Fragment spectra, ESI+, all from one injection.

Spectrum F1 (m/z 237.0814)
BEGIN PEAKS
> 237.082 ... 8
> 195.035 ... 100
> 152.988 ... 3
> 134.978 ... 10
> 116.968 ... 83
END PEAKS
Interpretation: Likely calcium adduct ion: CaC8H21O3S+. Eluted at 2058 s.

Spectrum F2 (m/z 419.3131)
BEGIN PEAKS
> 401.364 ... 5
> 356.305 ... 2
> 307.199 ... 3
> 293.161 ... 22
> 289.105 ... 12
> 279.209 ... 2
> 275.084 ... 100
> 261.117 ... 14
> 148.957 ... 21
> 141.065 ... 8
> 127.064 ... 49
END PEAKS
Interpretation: Tentative composition C26H43O4+. This scan alone may not settle the call. Some main peaks are unassigned, so the spectrum may be mixed. Eluted at 2068 s.

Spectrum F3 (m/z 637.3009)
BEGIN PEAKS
> 637.303 ... 4 (C33H51O8P2+ precursor)
> 581.239 ... 100 (C29H43O8P2+ (loss of C4H8))
> 525.176 ... 93 (C25H35O8P2+)
> 469.114 ... 23 (C21H27O8P2+)
> 393.084 ... 66 (C15H23O8P2+)
> 337.021 ... 64 (C11H15O8P2+)
> 295.107 ... 3
> 239.045 ... 10 (C11H12O4P+)
> 189.162 ... 2
> 184.072 ... 7
> 147.116 ... 13 (C11H15+)
END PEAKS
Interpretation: Tentative composition C33H51O8P2+. Eluted at 2071 s.
Candidates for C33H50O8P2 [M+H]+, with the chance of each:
- CC(C)(C)c1ccc(OP2(=O)OCC3(CO2)COP(=O)(Oc2ccc(C(C)(C)C)cc2C(C)(C)C)OC3)c(C(C)(C)C)c1, p=0.28
- something else, p=0.72

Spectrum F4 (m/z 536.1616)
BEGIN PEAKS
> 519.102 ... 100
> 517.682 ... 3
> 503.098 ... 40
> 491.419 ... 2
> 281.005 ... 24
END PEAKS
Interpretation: Likely siloxane background ion. This scan alone may not settle the call. Eluted at 2073 s.

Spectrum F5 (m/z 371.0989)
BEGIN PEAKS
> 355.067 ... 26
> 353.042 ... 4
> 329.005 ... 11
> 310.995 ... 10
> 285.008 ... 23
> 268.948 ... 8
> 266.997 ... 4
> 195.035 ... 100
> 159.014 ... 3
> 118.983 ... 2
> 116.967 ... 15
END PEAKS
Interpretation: Likely siloxane background ion. This scan alone may not settle the call. Eluted at 2074 s.

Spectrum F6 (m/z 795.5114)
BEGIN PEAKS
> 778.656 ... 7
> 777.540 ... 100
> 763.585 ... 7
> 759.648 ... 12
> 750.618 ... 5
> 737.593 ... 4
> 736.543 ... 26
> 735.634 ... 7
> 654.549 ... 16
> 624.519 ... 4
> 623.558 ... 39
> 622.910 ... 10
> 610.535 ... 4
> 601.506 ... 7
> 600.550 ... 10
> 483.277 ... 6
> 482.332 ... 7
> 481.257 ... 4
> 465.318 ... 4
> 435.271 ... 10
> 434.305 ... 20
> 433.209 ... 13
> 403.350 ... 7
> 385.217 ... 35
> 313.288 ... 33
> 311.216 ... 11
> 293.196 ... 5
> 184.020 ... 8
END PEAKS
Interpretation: Composition C44H76O10P+; not identified further. This scan alone may not settle the call. Eluted at 2080 s.

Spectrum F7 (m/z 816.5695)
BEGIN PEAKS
> 799.604 ... 68
> 798.657 ... 31
> 797.746 ... 4
> 784.708 ... 4
> 771.528 ... 6
> 766.734 ... 6
> 753.599 ... 12
> 748.707 ... 4
> 735.545 ... 11
> 675.597 ... 7
> 666.566 ... 4
> 645.580 ... 7 (C42H77O4+)
> 631.629 ... 83
> 630.635 ... 5
> 629.660 ... 4
> 599.585 ... 100
> 598.527 ... 4 (C36H73NO3P+)
> 577.631 ... 3
> 505.289 ... 45 (C25H46O8P+)
> 487.259 ... 10
> 485.309 ... 4
> 438.264 ... 8
> 437.249 ... 15
> 433.292 ... 28 (C26H41O5+)
> 415.365 ... 5
> 361.299 ... 49
> 313.272 ... 16 (C19H37O3+)
> 184.028 ... 16 (C8H9O3P+•)
END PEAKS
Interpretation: Tentative composition C44H83NO10P+. Eluted at 2082 s.

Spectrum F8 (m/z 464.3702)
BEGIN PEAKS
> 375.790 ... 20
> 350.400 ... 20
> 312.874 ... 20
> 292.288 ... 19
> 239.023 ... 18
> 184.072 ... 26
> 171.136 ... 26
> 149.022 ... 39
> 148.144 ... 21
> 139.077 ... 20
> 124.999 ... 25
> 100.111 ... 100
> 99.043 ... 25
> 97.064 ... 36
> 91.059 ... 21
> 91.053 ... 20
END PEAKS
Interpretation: Small ions: 148.144 C6H18N3O+, 100.111 C6H14N+, 99.043 C5H7O2+, 97.064 C6H9O+. Eluted at 2084 s.

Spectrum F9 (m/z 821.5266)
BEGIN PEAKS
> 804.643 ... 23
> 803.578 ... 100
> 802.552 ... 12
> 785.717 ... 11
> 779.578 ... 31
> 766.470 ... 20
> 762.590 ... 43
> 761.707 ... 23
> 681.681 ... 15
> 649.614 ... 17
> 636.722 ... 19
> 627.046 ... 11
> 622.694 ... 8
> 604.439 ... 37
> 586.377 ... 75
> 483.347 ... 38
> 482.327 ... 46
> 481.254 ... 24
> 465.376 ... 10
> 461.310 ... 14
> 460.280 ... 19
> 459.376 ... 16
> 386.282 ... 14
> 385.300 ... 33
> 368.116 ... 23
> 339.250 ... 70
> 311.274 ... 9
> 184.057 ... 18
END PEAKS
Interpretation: Tentative composition C46H78O10P+. This scan alone may not settle the call. Eluted at 2089 s.

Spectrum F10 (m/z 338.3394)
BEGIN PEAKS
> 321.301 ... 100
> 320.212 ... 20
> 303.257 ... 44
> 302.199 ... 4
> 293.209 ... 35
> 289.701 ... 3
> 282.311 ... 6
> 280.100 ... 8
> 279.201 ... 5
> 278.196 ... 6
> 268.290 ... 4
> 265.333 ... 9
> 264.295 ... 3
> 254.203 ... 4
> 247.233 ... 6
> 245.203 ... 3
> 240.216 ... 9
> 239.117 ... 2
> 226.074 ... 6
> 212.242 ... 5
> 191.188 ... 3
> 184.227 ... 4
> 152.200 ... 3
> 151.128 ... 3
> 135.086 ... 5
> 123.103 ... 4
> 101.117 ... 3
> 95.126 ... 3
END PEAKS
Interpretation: Tentative composition C22H44NO+. Eluted at 2090 s.

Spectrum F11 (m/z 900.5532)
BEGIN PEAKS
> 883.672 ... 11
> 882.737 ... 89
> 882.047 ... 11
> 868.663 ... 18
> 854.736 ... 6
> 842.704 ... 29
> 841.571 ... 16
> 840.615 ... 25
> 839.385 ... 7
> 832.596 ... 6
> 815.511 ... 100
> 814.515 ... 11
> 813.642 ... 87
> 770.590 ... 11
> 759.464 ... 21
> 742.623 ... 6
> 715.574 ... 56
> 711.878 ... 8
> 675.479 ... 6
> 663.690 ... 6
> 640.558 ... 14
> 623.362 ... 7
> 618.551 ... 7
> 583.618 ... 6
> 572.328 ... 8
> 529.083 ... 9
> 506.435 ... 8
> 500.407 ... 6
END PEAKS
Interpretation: Composition C47H83NO13P+; not identified further. This ion alone may not settle the call. Eluted at 2100 s.

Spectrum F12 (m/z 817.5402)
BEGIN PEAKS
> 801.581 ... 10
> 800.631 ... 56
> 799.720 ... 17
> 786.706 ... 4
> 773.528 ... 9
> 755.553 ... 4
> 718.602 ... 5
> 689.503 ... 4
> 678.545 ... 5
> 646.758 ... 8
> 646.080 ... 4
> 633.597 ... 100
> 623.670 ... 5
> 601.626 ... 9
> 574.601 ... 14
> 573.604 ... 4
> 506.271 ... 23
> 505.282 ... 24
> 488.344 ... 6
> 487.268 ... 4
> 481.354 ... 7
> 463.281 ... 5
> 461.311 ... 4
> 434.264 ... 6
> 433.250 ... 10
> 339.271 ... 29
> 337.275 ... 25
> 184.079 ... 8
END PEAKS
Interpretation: Tentative composition C48H73N4O7+. This ion alone may not settle the call. Some main peaks are unassigned, so the spectrum may be mixed. Eluted at 2102 s.

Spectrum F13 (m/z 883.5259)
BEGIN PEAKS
> 865.586 ... 5
> 698.588 ... 3
> 641.654 ... 4
> 624.506 ... 3
> 623.570 ... 100 (C43H75O2+)
> 367.255 ... 16
> 313.244 ... 11
> 311.239 ... 4
> 293.248 ... 3
> 269.230 ... 2
END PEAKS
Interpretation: Probably PI 38:6, C47H79O13P, as [M+H]+. This scan alone may not settle the call. Eluted at 2104 s.

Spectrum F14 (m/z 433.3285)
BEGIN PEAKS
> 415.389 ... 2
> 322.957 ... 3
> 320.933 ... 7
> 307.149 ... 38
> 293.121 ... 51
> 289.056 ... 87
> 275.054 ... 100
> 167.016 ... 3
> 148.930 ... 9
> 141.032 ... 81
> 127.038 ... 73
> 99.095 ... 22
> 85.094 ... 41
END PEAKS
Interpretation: Tentative composition C27H45O4+. This ion alone may not settle the call. Some main peaks are unassigned, so the spectrum may be mixed. Eluted at 2108 s.

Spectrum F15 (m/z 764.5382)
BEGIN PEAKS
> 747.490 ... 5
> 746.625 ... 20
> 732.632 ... 7
> 728.796 ... 3
> 721.503 ... 4
> 706.794 ... 3
> 701.740 ... 3
> 683.548 ... 3
> 666.515 ... 3
> 624.574 ... 2
> 623.532 ... 100 (C35H76O6P+)
> 579.667 ... 41
> 578.724 ... 3
> 577.713 ... 3
> 547.558 ... 16
> 507.264 ... 2
> 437.323 ... 3
> 435.304 ... 3
> 404.323 ... 11
> 401.325 ... 4
> 400.310 ... 5
> 399.281 ... 2
> 392.434 ... 2
> 339.342 ... 3
> 184.062 ... 5
END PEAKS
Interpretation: Tentative composition C40H79NO10P+. Eluted at 2113 s.

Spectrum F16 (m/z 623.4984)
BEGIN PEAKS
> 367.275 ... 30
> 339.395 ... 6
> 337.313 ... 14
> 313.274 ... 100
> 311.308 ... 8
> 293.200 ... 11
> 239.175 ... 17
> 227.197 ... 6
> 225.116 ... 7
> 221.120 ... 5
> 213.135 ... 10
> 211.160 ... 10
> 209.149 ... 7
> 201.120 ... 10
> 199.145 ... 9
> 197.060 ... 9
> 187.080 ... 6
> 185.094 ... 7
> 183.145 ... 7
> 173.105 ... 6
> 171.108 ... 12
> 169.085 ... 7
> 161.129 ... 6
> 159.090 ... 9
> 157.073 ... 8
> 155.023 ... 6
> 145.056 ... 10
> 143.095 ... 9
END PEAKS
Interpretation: Composition C41H67O4+; not identified further. This scan alone may not settle the call. Eluted at 2115 s.

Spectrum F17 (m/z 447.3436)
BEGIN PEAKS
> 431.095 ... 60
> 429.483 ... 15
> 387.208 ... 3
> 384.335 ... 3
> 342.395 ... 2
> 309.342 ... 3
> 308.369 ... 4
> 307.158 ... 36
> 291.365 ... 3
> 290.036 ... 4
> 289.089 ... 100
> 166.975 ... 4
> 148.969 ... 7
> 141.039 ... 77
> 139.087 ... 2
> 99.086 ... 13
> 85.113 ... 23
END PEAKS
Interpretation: Tentative composition C28H47O4+. This ion alone may not settle the call. Some main peaks are unassigned, so the spectrum may be mixed. Eluted at 2126 s.

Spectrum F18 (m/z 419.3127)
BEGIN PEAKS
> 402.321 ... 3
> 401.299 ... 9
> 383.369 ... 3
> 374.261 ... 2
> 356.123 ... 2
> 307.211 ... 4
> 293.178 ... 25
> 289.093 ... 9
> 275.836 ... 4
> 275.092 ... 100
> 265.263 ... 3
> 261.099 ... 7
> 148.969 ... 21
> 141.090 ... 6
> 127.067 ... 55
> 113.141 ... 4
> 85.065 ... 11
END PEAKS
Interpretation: Tentative composition C26H43O4+. This scan alone may not settle the call. Some main peaks are unassigned, so the spectrum may be mixed. Eluted at 2131 s.

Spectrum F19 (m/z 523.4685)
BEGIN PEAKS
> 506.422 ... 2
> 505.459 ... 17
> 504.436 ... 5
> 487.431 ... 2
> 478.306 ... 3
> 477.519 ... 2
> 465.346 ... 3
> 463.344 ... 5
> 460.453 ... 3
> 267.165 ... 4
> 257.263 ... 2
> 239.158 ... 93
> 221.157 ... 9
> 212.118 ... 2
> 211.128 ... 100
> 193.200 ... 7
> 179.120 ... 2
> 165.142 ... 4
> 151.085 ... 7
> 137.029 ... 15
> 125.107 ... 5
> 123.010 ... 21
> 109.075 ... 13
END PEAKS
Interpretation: Composition C33H63O4+; not identified further. This scan alone may not settle the call. Eluted at 2138 s.

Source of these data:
Organism or sample type: Mus musculus
Mass spectrometer: LTQ Orbitrap Velos Pro
Time: 7 days
Method: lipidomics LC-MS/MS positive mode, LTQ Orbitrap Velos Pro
Material: lung
Data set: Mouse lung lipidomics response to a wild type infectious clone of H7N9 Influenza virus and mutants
Tags: omics, lipidomics, H7N9
